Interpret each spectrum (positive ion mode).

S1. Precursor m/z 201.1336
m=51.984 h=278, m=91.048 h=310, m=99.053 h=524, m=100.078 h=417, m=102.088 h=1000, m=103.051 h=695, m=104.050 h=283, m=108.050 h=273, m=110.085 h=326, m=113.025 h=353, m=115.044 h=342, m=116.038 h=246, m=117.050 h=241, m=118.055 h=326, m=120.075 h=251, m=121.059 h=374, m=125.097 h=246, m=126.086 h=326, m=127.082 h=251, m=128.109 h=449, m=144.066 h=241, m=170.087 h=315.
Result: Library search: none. No formula scored well. By mass alone: 125.097 C8H13O+. It comes off at 305 s.

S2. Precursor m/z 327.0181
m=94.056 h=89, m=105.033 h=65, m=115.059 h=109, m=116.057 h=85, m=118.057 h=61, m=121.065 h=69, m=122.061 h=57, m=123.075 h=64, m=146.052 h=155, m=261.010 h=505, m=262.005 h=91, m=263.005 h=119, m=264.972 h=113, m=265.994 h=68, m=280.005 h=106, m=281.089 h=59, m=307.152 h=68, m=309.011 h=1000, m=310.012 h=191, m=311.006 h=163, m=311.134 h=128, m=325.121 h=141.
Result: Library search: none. Candidate ion formulas, none certain: C12H12N2O5PS+ 0.12. It comes off at 312 s.

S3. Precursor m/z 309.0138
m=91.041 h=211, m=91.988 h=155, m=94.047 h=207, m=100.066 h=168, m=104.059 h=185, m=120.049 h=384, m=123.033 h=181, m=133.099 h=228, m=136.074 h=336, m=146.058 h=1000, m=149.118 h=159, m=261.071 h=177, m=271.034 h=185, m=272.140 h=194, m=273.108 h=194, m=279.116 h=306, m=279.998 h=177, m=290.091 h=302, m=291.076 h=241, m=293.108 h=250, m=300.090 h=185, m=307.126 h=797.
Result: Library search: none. No formula scored well. It comes off at 311 s.

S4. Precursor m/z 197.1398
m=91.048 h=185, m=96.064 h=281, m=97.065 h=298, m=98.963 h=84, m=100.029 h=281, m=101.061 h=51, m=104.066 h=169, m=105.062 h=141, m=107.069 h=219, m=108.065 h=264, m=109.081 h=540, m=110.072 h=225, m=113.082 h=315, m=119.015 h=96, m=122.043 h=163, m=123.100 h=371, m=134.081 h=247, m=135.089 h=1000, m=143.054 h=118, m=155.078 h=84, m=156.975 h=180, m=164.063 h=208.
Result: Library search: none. No formula scored well. It comes off at 323 s.

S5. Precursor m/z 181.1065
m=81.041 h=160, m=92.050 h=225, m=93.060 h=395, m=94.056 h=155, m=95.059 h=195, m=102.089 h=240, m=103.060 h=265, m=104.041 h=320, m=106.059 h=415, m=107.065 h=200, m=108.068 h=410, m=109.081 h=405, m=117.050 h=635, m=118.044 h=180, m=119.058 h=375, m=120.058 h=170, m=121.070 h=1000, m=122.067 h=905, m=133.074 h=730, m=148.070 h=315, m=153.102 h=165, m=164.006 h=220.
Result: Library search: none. No formula scored well. Neutral losses: C6H6 to 103.060. It comes off at 304 s.

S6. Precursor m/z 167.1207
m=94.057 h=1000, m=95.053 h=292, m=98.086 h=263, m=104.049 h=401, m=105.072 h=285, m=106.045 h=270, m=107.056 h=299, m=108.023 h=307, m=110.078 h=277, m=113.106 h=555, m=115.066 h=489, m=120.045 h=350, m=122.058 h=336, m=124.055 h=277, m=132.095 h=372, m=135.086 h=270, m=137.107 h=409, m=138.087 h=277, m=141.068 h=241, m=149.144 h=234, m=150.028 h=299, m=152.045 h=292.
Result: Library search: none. No formula scored well. It comes off at 323 s.

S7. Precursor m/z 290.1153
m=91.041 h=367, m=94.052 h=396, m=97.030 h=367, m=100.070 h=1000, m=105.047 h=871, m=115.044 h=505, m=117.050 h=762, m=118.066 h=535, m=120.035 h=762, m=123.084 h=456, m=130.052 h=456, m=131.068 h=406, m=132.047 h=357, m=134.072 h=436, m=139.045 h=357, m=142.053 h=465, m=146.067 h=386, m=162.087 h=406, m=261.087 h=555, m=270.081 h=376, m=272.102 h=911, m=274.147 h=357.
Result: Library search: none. No formula scored well. Neutral losses: H2O to 272.102. By mass alone: 97.030 C5H5O2+. It comes off at 300 s.

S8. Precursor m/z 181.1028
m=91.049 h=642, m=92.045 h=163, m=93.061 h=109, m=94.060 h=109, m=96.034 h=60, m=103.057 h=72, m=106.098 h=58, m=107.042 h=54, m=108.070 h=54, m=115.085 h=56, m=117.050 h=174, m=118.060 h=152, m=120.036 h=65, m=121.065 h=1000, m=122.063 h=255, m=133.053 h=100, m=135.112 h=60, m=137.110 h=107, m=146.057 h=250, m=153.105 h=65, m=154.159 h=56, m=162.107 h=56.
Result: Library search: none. No formula scored well. By mass alone: 115.085 C5H11N2O+. It comes off at 310 s.

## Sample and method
Listed for the study as a whole: Salinispora, Pseudomonas stutzeri, Pseudomonas plecoglossicida, Bacillus velezensis
Instrument: micrOTOF-Q II
Preparation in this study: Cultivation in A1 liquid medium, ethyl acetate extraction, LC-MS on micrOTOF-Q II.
Sample: medium: A1 liquid medium; material: culture extract; extract: ethyl acetate
Study: Dataset Creation from GNPS Molcular Networking - LOTE03
Accession: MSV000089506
